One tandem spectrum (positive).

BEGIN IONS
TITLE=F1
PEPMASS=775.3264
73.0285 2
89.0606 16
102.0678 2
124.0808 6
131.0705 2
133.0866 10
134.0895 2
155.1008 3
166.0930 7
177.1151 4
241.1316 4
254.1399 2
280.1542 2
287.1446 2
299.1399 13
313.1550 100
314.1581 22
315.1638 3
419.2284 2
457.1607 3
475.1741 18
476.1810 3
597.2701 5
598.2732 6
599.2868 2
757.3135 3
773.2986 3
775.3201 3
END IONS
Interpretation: Likely formula C40H46N4O12 ([M+H]+, ion C40H47N4O12+). This scan alone may not settle the call. Elutes at 5.4 min.
Peak assignments: 89.0606 = C4H9O2+; 241.1316 = C15H17N2O+; 775.3201 = precursor

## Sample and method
Organism or sample type: Homo sapiens
Instrument: maXis
Preparation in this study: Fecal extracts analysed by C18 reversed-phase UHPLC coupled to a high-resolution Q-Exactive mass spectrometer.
Clinical group: ulcerative colitis
Material: feces
Title: IBD Severity Part 2 Human Samples
Keywords: Human, IBD, Fecal, Serum
Accession: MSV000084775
